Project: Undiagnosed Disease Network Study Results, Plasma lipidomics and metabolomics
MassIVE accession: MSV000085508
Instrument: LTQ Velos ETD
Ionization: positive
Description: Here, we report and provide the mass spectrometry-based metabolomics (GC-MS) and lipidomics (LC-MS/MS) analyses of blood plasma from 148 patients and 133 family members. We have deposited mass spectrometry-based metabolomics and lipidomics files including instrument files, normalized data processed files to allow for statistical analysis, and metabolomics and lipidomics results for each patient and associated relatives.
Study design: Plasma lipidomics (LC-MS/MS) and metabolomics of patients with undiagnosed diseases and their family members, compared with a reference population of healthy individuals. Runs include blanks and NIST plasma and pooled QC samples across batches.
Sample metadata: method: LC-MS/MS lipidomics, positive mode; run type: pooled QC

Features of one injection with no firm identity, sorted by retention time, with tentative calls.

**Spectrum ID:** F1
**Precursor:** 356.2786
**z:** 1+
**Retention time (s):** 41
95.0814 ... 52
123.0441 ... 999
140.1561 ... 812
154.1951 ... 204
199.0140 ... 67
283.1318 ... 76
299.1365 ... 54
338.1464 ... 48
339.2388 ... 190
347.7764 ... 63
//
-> Tentative composition C20H38NO4+. (p = 0.80).
Fragment ions: 123.0441 = C7H7O2+

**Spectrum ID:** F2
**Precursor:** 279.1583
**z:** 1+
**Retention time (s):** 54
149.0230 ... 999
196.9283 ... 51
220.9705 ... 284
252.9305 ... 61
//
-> Ion C16H23O4+, likely [M+H]+ of C16H22O4; structure open. Class: Benzene and substituted derivatives. (p = 0.95).
Fragment ions: 149.0230 = C8H5O3+
Ranked candidates for C16H22O4 [M+H]+: Dibutyl phthalate, CCCCOC(=O)c1ccccc1C(=O)OCCCC (0.30) | Diisobutyl phthalate, CC(C)COC(=O)c1ccccc1C(=O)OCC(C)C (0.11) | MEHP, CCCCC(CC)COC(=O)c1ccccc1C(=O)O (0.08) | Octyl hydrogen phthalate, CCCCCCCCOC(=O)c1ccccc1C(=O)O (0.05) | none of these (0.46)

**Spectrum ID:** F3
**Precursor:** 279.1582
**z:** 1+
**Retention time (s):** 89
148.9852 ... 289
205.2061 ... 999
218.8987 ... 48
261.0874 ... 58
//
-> Ion formula C16H23O4+; adduct and structure open. This scan alone may not settle the call. Some main peaks are unassigned, so the spectrum may be mixed.

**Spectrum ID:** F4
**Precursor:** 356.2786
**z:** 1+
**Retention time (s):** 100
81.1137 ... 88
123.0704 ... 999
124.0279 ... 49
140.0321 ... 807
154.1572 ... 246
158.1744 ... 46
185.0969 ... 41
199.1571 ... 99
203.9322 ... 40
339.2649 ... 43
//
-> Tentative composition C20H38NO4+. This scan alone may not settle the call. Some main peaks are unassigned, so the spectrum may be mixed.

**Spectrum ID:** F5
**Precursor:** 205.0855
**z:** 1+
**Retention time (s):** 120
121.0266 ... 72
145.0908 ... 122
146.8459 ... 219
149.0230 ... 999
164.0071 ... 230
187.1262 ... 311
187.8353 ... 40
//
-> Tentative composition C12H13O3+. (p = 0.62).
Fragment ions: 149.0230 = C8H5O3+ loss of C4H8
Ranked candidates for C12H14O4 [M+H-H2O]+: Diethyl phthalate, CCOC(=O)c1ccccc1C(=O)OCC (0.14) | none of these (0.86)

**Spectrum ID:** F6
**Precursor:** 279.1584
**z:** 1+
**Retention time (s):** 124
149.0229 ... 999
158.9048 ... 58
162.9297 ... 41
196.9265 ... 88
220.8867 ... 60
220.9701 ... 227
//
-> Ion C16H23O4+, likely [M+H]+ of C16H22O4; structure open. Class: Benzene and substituted derivatives. (p = 0.94).
Fragment ions: 149.0229 = C8H5O3+
Ranked candidates for C16H22O4 [M+H]+: Dibutyl phthalate, CCCCOC(=O)c1ccccc1C(=O)OCCCC (0.30) | Diisobutyl phthalate, CC(C)COC(=O)c1ccccc1C(=O)OCC(C)C (0.11) | MEHP, CCCCC(CC)COC(=O)c1ccccc1C(=O)O (0.08) | Octyl hydrogen phthalate, CCCCCCCCOC(=O)c1ccccc1C(=O)O (0.05) | none of these (0.46)

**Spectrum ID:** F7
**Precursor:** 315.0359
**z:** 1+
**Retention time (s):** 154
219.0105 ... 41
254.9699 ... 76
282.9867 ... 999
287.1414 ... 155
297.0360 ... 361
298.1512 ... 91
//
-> Likely inorganic or metal-containing ion. This scan alone may not settle the call. (p = 0.78)

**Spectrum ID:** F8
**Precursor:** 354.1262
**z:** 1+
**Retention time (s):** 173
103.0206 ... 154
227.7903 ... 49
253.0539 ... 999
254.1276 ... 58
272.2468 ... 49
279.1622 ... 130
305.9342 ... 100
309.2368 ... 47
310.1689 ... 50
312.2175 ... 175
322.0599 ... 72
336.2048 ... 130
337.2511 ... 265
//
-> Ion C19H20N3O2S+, likely [M+H]+ of C19H19N3O2S; structure open. Class: Benzothiazepines. This scan alone may not settle the call. (p = 0.87).
Fragment ions: 254.1276 = C15H16N3O+ loss of C4H4OS | 253.0539 = C15H11NOS+• | 103.0206 = C4H7OS+
Ranked candidates for C19H19N3O2S [M+H]+: O=C(O)CN1CCN(C2=Nc3ccccc3Sc3ccccc32)CC1 (in silico) (0.17) | none of these (0.83)

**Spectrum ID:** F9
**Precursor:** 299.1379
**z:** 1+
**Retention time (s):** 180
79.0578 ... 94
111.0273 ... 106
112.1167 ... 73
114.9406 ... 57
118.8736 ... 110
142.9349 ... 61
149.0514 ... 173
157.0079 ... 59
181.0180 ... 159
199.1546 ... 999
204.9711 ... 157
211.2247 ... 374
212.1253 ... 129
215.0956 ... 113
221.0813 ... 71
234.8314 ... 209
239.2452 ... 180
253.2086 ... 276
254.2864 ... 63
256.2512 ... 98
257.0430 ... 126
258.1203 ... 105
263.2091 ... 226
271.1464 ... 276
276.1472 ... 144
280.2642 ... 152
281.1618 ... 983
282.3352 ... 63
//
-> Tentative composition C17H19N2O3+. This scan alone may not settle the call. Some main peaks are unassigned, so the spectrum may be mixed.

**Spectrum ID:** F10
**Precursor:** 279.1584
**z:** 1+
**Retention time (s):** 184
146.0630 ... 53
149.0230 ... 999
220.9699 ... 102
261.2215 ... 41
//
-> Ion C16H23O4+, likely [M+H]+ of C16H22O4; structure open. Class: Benzene and substituted derivatives. (p = 0.94).
Fragment ions: 149.0230 = C8H5O3+
Ranked candidates for C16H22O4 [M+H]+: Dibutyl phthalate, CCCCOC(=O)c1ccccc1C(=O)OCCCC (0.30) | Diisobutyl phthalate, CC(C)COC(=O)c1ccccc1C(=O)OCC(C)C (0.11) | MEHP, CCCCC(CC)COC(=O)c1ccccc1C(=O)O (0.08) | Octyl hydrogen phthalate, CCCCCCCCOC(=O)c1ccccc1C(=O)O (0.05) | none of these (0.46)

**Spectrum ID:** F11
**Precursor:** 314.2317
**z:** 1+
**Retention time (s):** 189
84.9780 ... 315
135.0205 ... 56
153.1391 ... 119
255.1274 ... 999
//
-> Ion formula C17H32NO4+; adduct and structure open. This scan alone may not settle the call. Some main peaks are unassigned, so the spectrum may be mixed.

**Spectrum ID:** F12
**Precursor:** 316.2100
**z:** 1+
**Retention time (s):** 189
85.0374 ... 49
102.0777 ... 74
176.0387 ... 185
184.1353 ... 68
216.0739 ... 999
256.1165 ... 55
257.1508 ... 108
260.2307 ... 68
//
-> Ion formula C16H30NO5+; adduct and structure open. This scan alone may not settle the call. Some main peaks are unassigned, so the spectrum may be mixed.

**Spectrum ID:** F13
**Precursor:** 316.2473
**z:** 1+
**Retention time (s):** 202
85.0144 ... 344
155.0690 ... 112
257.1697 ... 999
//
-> Tentative composition C17H34NO4+. Some main peaks are unassigned, so the spectrum may be mixed.

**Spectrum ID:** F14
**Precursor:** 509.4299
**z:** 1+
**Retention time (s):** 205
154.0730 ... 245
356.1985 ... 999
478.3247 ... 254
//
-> Tentative composition C30H57N2O4+. This scan alone may not settle the call.

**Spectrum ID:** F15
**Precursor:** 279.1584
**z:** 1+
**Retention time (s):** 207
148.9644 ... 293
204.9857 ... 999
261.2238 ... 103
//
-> Tentative composition C16H23O4+. This scan alone may not settle the call. Some main peaks are unassigned, so the spectrum may be mixed.

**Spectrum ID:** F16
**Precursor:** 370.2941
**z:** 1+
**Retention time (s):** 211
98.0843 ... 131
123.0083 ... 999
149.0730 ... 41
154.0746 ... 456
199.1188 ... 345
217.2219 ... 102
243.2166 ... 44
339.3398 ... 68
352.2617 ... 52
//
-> Tentative composition C21H40NO4+. This scan alone may not settle the call. (p = 0.64)

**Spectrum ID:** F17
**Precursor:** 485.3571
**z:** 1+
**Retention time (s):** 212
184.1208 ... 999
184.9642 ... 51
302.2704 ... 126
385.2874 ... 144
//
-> Ion C26H49N2O6+, likely [M+H]+ of C26H48N2O6; structure open. This scan alone may not settle the call. (p = 0.83).
Fragment ions: 302.2704 = C20H34N2+•
Ranked candidates for C26H48N2O6 [M+H]+: CC1(C)CC(OC(=O)CCC(=O)OC2CC(C)(C)N(CCO)C(C)(C)C2)CC(C)(C)N1CCO (0.40) | CCON1C(C)(C)CC(OC(=O)CCC(=O)OC2CC(C)(C)N(OCC)C(C)(C)C2)CC1(C)C (0.04) | none of these (0.56)

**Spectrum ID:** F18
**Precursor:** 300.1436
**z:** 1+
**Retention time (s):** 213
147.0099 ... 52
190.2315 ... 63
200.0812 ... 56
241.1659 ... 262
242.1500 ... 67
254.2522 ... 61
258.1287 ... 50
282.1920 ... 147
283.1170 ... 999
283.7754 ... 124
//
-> Neutral losses: NH3 to 283.1170. Candidate ion formulas, none certain: C14H22NO6+, score 0.16.

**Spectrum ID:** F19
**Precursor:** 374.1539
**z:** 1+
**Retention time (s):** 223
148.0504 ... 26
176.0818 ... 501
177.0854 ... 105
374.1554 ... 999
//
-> [M+H]+ of C19H22ClN5O; best candidate, uncertain: Trazodone, O=c1n(CCCN2CCN(c3cccc(Cl)c3)CC2)nc2ccccn12. What was isolated is the M+2 isotope of that ion. (p = 0.59)
